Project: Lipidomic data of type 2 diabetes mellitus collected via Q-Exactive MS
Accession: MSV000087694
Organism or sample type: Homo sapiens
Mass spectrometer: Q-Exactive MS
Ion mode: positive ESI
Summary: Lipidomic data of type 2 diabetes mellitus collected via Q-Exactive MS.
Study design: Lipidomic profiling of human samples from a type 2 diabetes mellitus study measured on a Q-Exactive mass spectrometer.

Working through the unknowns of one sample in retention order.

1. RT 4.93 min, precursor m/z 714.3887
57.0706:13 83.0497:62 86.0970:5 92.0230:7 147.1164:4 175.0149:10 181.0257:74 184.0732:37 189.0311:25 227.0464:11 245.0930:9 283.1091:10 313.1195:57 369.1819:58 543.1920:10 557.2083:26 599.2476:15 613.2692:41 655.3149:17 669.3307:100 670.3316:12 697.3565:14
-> Fragments with one fitting formula: 86.0970 C5H12N+, 83.0497 C5H7O+.

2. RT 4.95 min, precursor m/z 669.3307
55.0550:6[C4H7+] 57.0707:12[C4H9+] 83.0497:79[C5H7O+] 129.0698:5[C10H9+] 147.0805:4[C10H11O+] 147.1167:14[C11H15+] 175.0154:10[C6H8O4P+] 181.0258:100[C5H10O5P+] 189.0310:38[C7H10O4P+] 227.0465:21[C10H12O4P+] 239.0462:4 241.0614:8 245.0932:9 257.0572:6[C11H14O5P+] 283.1093:14[C14H20O4P+] 313.1196:56 369.1819:63 370.1870:5 557.2062:20[C26H39O9P2+ (loss of C8H16)] 613.2687:45[C30H47O9P2+ (loss of C4H8)] 614.2683:5 669.3308:87[precursor]
-> Likely formula C34H54O9P2 ([M+H]+, ion C34H55O9P2+).
Possible structures for C34H54O9P2 [M+H]+ (probability): COP(=O)(OCC1(CO)COP(=O)(Oc2ccc(C(C)(C)C)cc2C(C)(C)C)OC1)Oc1ccc(C(C)(C)C)cc1C(C)(C)C (in silico) 19%; something else 81%

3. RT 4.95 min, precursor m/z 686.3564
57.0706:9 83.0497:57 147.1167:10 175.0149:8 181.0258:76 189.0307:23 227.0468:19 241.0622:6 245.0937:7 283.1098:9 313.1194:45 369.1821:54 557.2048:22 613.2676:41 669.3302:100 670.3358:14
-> Likely formula C34H54O9P2 ([M+NH4]+, ion C34H58NO9P2+).

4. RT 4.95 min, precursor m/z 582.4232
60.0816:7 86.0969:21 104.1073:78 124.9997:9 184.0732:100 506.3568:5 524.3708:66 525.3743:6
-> Fragments with one fitting formula: 104.1073 C5H14NO+, 86.0969 C5H12N+.

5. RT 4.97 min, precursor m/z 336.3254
55.0549:13[C4H7+] 57.0705:12[C4H9+] 67.0550:41[C5H7+] 69.0704:58[C5H9+] 71.0860:37[C5H11+] 72.0447:30[C3H6NO+] 79.0546:11[C6H7+] 81.0703:100[C6H9+] 83.0860:68[C6H11+] 90.0800:8 92.0197:13 93.0703:15[C7H9+] 95.0860:93[C7H11+] 97.0647:11[C6H9O+] 97.1017:62[C7H13+] 99.0805:10[C6H11O+] 100.0756:8[C5H10NO+] 107.0857:16[C8H11+] 109.1015:62[C8H13+] 111.1174:12[C8H15+] 121.1013:20[C9H13+] 123.1170:11[C9H15+] 135.1171:10[C10H15+] 141.9397:10 147.1158:10 161.1322:12[C12H17+ (loss of C10H25NO)] 163.1485:9[C12H19+ (loss of C10H23NO)] 165.1267:10 209.9199:9 238.2166:10[C15H28NO+ (loss of C7H14)] 291.2341:14 295.2715:10 301.2896:33[C22H37+ (loss of H2O + NH3)] 319.2997:69[C22H39O+ (loss of NH3)] 336.3256:84[precursor]
-> A weak lead: FA 22:2 amide, C22H41NO, [M+H]+.

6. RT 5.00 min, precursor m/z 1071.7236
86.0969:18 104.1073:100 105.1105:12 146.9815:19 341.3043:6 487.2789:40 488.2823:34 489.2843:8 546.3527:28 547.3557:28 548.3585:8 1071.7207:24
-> Ion formula probably C52H108N2NaO14P2+. The selected precursor is its M+2 isotope peak.

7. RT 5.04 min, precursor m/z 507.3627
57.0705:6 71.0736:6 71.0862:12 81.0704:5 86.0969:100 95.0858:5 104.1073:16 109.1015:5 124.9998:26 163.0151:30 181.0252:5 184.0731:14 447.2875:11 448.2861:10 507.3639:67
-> Ion formula probably C26H53NO6P+. The selected precursor is its M+1 isotope peak.

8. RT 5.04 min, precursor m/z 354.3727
58.0659:95[C3H8N+] 69.0706:5[C5H9+] 83.0860:4[C6H11+] 103.0758:13 296.3309:90[C20H42N+ (loss of C3H6O)] 297.3344:7 354.3727:100[precursor]
-> Likely formula C23H47NO ([M+H]+, ion C23H48NO+). This scan alone may not settle the call.

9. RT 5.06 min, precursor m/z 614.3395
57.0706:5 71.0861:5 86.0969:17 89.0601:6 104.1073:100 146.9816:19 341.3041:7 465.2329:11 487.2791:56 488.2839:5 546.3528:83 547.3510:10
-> Fragments with one fitting formula: 104.1073 C5H14NO+, 89.0601 C4H9O2+, 86.0969 C5H12N+, 71.0861 C5H11+.

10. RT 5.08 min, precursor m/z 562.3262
86.0969:20[C5H12N+] 104.1073:100[C5H14NO+] 503.2535:17[C23H45KO7P+ (loss of C3H9N)] 562.3274:58[precursor]
-> A weak lead: LPC 18:0, C26H54NO7P, [M+K]+.

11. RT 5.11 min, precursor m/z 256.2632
55.0550:1[C4H7+] 57.0707:5[C4H9+ (loss of C12H25NO)] 69.0706:5[C5H9+ (loss of C11H25NO)] 71.0862:3[C5H11+ (loss of C11H23NO)] 74.0606:3[C3H8NO+ (loss of C13H26)] 81.0704:1[C6H9+ (loss of C10H25NO)] 83.0859:2[C6H11+ (loss of C10H23NO)] 85.1017:1[C6H13+ (loss of C10H21NO)] 88.0762:12[C4H10NO+ (loss of C12H24)] 95.0860:1[C7H11+ (loss of C9H23NO)] 97.1017:1[C7H13+ (loss of C9H21NO)] 102.0918:6[C5H12NO+ (loss of C11H22)] 116.1073:1[C6H14NO+ (loss of C10H20)] 116.9682:4 195.0360:3 212.2370:20[C14H30N+ (loss of C2H4O)] 213.2412:6 256.2630:100[precursor]
-> [M+H]+ of C16H33NO; a weak lead is Palmitamide, CCCCCCCCCCCCCCCC(N)=O or something close to it.
Possible structures for C16H33NO [M+H]+ (probability): Palmitamide, CCCCCCCCCCCCCCCC(N)=O 59%; something else 41%

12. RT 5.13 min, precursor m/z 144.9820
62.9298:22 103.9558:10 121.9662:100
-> Reads as inorganic or metal-containing ion.

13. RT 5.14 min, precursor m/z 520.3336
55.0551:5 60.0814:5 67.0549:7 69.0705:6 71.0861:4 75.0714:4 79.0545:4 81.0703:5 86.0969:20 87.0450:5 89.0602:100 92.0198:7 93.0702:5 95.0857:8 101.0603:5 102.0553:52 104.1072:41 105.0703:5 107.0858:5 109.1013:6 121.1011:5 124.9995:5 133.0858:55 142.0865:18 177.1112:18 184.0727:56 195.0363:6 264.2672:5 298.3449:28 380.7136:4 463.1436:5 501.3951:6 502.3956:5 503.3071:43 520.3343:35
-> Fragments with one fitting formula: 142.0865 C7H12NO2+, 133.0858 C6H13O3+, 109.1013 C8H13+, 107.0858 C8H11+, 105.0703 C8H9+, 104.1072 C5H14NO+, 102.0553 C4H8NO2+, 95.0857 C7H11+, 89.0602 C4H9O2+, 86.0969 C5H12N+, 69.0705 C5H9+, 67.0549 C5H7+, 60.0814 C3H10N+.

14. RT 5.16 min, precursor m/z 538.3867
60.0816:8[C3H10N+] 86.0970:35[C5H12N+] 104.1073:36[C5H14NO+] 139.0154:26[C3H8O4P+] 198.0889:100[C6H17NO4P+] 341.3050:7[C21H41O3+ (loss of C6H16NO4P)] 538.3861:57[precursor]
-> Likely formula C27H56NO7P ([M+H]+, ion C27H57NO7P+). Likely class: Glycerophospholipids.
Possible structures (probability): CCCCCCCCCCCCCCCCOCC(COP(=O)(OC)OCC[N+](C)(C)C)OC(C)=O as [M]+ 12%; CCCCCCCCCCCCCCCCCC(=O)OCC(O)COP(=O)([O-])OCCC[N+](C)(C)C as [M+H]+ 5%; CCCCCCCCCCCCCCCCCC(=O)OCC(COP(=O)(O)OCC[N+](C)(C)C)OC as [M+H]+ 3%; something else 80%

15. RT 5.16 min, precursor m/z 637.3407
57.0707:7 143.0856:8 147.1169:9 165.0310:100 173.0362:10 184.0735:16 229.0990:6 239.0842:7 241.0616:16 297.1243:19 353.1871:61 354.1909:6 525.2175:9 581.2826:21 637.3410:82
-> Fragments with one fitting formula: 147.1169 C11H15+, 143.0856 C11H11+.

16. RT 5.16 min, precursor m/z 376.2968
55.0549:9[C4H7+] 57.0706:23[C4H9+] 67.0549:21[C5H7+] 69.0705:39[C5H9+] 71.0861:9[C5H11+] 79.0546:7[C6H7+] 81.0704:49[C6H9+] 83.0860:39[C6H11+] 86.0609:5[C4H8NO+] 86.0968:21[C5H12N+] 93.0703:5[C7H9+] 95.0860:45[C7H11+] 97.1015:24[C7H13+] 100.0759:5[C5H10NO+] 107.0854:5[C8H11+] 109.1014:36[C8H13+] 111.0804:4[C7H11O+] 111.1174:14[C8H15+] 112.0393:5 114.0916:6[C6H12NO+] 119.0851:9[C9H11+] 121.1011:16[C9H13+] 123.1170:15[C9H15+] 133.1010:6[C10H13+] 135.1164:8[C10H15+] 137.1323:5[C10H17+] 147.1164:7[C11H15+] 161.1326:5[C12H17+] 175.1475:4 189.1645:5[C14H21+ (loss of C8H22KNO)] 273.2578:19[C20H33+ (loss of C2H10KNO)] 291.2684:42[C20H35O+ (loss of C2H8KN)] 308.2942:100 309.2971:7 340.3205:76 344.2706:8
-> Ion formula probably C22H43KNO+. Another ion of the same compound would help confirm this.
